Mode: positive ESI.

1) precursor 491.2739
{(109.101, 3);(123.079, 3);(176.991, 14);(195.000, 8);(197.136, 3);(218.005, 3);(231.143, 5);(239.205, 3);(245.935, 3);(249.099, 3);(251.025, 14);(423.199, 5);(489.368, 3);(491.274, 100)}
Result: Ion formula probably C22H45NaO8P+. This ion alone may not settle the call. Elutes at 8.4 min.

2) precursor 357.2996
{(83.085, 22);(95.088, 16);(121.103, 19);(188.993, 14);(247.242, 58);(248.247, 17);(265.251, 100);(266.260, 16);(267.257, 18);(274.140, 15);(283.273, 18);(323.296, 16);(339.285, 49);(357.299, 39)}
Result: A weak lead: MG 18:1, C21H40O4, [M+H]+. Elutes at 8.3 min.

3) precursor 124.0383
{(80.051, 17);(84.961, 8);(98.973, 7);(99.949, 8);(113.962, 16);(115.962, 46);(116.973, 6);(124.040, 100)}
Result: Ion formula probably C6H6NO2+. This scan alone may not settle the call. Elutes at 8.3 min.

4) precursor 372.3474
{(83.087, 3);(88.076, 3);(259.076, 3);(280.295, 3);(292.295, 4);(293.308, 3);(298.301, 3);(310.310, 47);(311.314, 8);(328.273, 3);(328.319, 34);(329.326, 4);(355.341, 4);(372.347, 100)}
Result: Composition C22H46NO3+; not identified further. This scan alone may not settle the call. Elutes at 8.2 min.
Peak assignments: 88.076 = C4H10NO+ | 310.310 = C20H40NO+ loss of C2H6O2 | 328.319 = C20H42NO2+ loss of C2H4O | 372.347 = C22H46NO3+ precursor

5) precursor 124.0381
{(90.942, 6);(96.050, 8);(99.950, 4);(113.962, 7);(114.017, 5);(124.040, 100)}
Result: Ion formula probably C6H6NO2+. This scan alone may not settle the call. Elutes at 8.4 min.

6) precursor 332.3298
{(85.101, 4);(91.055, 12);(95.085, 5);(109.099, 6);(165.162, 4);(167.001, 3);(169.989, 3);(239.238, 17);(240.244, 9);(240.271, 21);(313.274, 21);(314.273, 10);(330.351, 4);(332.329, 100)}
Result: Ion formula probably C23H42N+. Elutes at 8.2 min.

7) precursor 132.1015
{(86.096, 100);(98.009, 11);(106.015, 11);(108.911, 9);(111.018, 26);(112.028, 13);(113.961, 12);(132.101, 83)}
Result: Tentatively Leucine, CC(C)CC(N)C(=O)O or a related isomer (C6H13NO2, [M+H]+). Class: Carboxylic acids and derivatives. This scan alone may not settle the call. Elutes at 8.4 min.
Peak assignments: 86.096 = C5H12N+ loss of CH2O2 | 132.101 = C6H14NO2+ precursor
Candidates for C6H13NO2 [M+H]+, with the chance of each: Leucine, CC(C)CC(N)C(=O)O 0.60 | Isoleucine, CCC(C)C(N)C(=O)O 0.05 | other 0.35

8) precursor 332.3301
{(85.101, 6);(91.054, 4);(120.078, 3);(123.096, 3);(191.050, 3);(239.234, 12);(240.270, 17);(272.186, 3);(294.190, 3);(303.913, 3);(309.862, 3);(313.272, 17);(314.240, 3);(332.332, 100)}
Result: Composition C23H42N+; not identified further. Elutes at 8.2 min.

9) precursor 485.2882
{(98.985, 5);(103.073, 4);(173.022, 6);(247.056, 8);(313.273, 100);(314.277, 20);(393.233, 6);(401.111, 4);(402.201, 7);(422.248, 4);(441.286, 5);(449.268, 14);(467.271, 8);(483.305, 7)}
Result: A weak lead: LPG 16:0, C22H45O9P, [M+H]+. This scan alone may not settle the call. Elutes at 8.1 min.
Peak assignments: 247.056 = C6H16O8P+ | 313.273 = C19H37O3+ loss of C3H9O6P

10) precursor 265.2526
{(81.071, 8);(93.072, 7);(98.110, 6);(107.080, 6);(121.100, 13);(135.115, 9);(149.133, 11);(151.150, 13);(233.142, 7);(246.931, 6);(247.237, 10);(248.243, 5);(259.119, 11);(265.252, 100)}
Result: Ion formula probably C18H33O+. Elutes at 8.5 min.

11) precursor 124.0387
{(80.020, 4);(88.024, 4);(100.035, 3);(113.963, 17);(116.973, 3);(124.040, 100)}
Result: Ion formula probably C6H6NO2+. Elutes at 8.3 min.

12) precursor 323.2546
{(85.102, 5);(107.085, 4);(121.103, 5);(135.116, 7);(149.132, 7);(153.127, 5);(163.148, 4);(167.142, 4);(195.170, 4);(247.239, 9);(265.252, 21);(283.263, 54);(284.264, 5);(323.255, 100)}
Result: Ion formula probably C18H36NaO3+. Elutes at 8.5 min.
Peak assignments: 85.102 = C6H13+ | 107.085 = C8H11+ | 135.116 = C10H15+ loss of C8H21NaO3 | 149.132 = C11H17+ loss of C7H19NaO3 | 153.127 = C10H17O+ loss of C8H19NaO2 | 163.148 = C12H19+ loss of C6H17NaO3 | 167.142 = C11H19O+ loss of C7H17NaO2 | 265.252 = C18H33O+ loss of H3NaO2 | 283.263 = C18H35O2+ loss of HNaO | 323.255 = C18H36NaO3+ precursor

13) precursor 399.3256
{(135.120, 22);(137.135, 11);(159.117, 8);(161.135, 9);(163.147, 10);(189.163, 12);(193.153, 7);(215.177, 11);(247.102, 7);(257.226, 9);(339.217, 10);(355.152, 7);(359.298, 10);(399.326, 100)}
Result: Ion formula probably C27H43O2+. Elutes at 8.1 min.

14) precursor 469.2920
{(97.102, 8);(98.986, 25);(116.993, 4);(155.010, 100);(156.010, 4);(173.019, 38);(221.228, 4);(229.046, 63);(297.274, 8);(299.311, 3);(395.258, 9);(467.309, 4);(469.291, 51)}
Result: A weak lead: LPG O-16:1, C22H45O8P, [M+H]+. This scan alone may not settle the call. Elutes at 8.4 min.
Peak assignments: 155.010 = C3H8O5P+ | 173.019 = C3H10O6P+ | 229.046 = C6H14O7P+ | 469.291 = C22H46O8P+ precursor

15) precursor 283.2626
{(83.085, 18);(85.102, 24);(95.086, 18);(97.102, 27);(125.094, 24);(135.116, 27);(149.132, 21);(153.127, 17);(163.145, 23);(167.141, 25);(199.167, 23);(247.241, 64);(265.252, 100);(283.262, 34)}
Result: Probably FA 18:1, C18H34O2, as [M+H]+. Elutes at 8.5 min.
Peak assignments: 83.085 = C6H11+ | 85.102 = C6H13+ loss of C12H22O2 | 95.086 = C7H11+ loss of C11H24O2 | 125.094 = C8H13O+ loss of C10H22O | 135.116 = C10H15+ loss of C8H20O2 | 149.132 = C11H17+ loss of C7H18O2 | 153.127 = C10H17O+ loss of C8H18O | 199.167 = C12H23O2+ loss of C6H12 | 247.241 = C18H31+ loss of 2 H2O | 265.252 = C18H33O+ loss of H2O | 283.262 = C18H35O2+ precursor

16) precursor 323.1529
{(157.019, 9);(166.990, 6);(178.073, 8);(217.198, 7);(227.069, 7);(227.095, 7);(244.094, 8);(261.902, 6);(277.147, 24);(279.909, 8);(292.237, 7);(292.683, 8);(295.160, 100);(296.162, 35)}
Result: Precursor loses CH2O2 to 277.147. No confident formula. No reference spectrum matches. Elutes at 8.2 min.

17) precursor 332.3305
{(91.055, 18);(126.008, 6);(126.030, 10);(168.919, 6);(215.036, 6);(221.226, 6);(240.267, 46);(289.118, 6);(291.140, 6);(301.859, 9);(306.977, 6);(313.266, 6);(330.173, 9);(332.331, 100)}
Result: Tentatively Benzyl-dimethyl-tetradecylammonium, CCCCCCCCCCCCCC[N+](C)(C)Cc1ccccc1 or a related isomer (C23H42N, [M]+). Elutes at 8.3 min.

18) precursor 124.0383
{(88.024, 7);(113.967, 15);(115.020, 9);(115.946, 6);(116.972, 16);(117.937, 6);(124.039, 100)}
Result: Ion formula probably C6H6NO2+. This scan alone may not settle the call. Elutes at 8.3 min.

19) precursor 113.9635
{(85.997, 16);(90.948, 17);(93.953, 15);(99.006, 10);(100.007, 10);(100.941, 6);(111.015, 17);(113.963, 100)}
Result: Likely iron adduct ion: FeC2H4NO+. This scan alone may not settle the call. Elutes at 8.6 min.

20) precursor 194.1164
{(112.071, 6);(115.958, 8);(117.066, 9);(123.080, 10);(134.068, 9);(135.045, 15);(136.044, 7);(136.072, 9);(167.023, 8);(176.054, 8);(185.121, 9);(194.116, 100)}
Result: Ion formula probably C11H16NO2+. This scan alone may not settle the call. Elutes at 8.3 min.

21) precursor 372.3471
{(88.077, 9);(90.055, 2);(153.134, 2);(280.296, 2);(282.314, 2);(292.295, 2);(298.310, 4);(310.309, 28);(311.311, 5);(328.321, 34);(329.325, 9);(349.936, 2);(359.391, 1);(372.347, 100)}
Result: Composition C22H46NO3+; not identified further. This scan alone may not settle the call. Elutes at 8.2 min.
Peak assignments: 90.055 = C3H8NO2+ | 282.314 = C19H40N+ loss of C3H6O3 | 298.310 = C19H40NO+ loss of C3H6O2 | 310.309 = C20H40NO+ loss of C2H6O2 | 328.321 = C20H42NO2+ loss of C2H4O | 372.347 = C22H46NO3+ precursor

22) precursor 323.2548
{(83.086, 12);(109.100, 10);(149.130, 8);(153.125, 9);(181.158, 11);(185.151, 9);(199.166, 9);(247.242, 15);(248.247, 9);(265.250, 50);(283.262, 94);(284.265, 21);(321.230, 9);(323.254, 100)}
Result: Ion formula probably C18H36NaO3+. Elutes at 8.5 min.
Peak assignments: 83.086 = C6H11+ | 109.100 = C8H13+ | 153.125 = C8H18NaO+ loss of C10H18O2 | 181.158 = C12H21O+ loss of C6H15NaO2 | 247.242 = C18H31+ loss of H5NaO3 | 283.262 = C18H35O2+ loss of HNaO | 323.254 = C18H36NaO3+ precursor

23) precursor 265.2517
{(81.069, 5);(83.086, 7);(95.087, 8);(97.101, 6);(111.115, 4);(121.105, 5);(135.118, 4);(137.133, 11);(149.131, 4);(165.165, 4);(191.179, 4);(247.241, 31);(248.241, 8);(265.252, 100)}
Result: A weak lead: FA 18:1, C18H34O2, [M+H-H2O]+. Elutes at 8.5 min.
Peak assignments: 81.069 = C6H9+ loss of C12H24O | 83.086 = C6H11+ loss of C12H22O | 97.101 = C7H13+ loss of C11H20O | 111.115 = C8H15+ loss of C10H18O | 137.133 = C10H17+ loss of C8H16O | 149.131 = C11H17+ loss of C7H16O | 191.179 = C14H23+ loss of C4H10O | 247.241 = C18H31+ loss of H2O | 265.252 = C18H33O+ precursor

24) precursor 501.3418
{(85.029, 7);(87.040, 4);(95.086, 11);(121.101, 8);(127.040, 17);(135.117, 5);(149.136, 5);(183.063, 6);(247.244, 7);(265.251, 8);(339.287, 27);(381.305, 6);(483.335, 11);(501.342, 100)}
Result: Ion formula probably C27H49O8+. Elutes at 8.3 min.

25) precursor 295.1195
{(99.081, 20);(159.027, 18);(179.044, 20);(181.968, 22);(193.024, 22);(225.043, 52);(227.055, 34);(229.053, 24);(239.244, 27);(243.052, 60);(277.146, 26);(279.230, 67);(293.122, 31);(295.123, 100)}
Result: Precursor loses C5H8 to 227.055. Low-mass fragments fit 99.081 C6H11O+. No confident formula. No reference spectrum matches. Elutes at 8.2 min.

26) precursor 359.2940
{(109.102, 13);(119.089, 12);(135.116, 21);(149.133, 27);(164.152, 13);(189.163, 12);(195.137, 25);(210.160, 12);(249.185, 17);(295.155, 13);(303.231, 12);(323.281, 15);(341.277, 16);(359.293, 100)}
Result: Precursor loses C4H8 to 303.231. Tentative formulas, best first: C24H39O2+ (49% of fragment height). Assuming C24H39O2+: main product ions: 303.231 C20H31O2+, 249.185 C16H25O2+, 195.137 C12H19O2+, 189.163 C14H21+, 149.133 C11H17+, 135.116 C10H15+, 109.102 C8H13+. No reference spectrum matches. Elutes at 8.2 min.

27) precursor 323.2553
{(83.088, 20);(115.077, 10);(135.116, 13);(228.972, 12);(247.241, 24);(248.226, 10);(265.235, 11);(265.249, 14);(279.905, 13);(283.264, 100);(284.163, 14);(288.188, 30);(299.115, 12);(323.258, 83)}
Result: Ion formula probably C20H35O3+. This scan alone may not settle the call. Elutes at 8.6 min.

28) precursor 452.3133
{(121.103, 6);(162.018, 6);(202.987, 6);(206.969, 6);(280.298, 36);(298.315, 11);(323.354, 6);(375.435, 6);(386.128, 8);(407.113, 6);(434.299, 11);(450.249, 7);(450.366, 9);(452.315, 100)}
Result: Ion formula probably C22H47NO6P+. This scan alone may not settle the call. Elutes at 8.2 min.

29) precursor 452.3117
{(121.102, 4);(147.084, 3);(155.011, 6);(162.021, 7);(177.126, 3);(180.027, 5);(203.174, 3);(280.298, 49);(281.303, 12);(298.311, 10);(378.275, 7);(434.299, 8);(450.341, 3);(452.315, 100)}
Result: Ion formula probably C22H47NO6P+. Elutes at 8.2 min.
Peak assignments: 155.011 = C3H8O5P+ | 177.126 = C12H17O+ | 280.298 = C19H38N+ loss of C3H9O6P | 298.311 = C19H40NO+ loss of C3H7O5P | 378.275 = C19H41NO4P+ loss of C3H6O2 | 434.299 = C22H45NO5P+ loss of H2O | 452.315 = C22H47NO6P+ precursor

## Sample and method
Source: Mus musculus
Instrument: maXis
Study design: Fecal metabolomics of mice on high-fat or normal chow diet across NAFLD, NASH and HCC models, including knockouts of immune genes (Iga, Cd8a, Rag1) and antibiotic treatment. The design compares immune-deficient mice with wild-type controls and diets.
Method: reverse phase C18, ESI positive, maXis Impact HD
Strain: C57Bl/6
Material: feces
Treatment: high-fat diet
Antibiotics: none
Health: NASH, obesity, HCC
Genotype: wild type
Time: 11 months
Extract: ethanol-water (9:1)
Title: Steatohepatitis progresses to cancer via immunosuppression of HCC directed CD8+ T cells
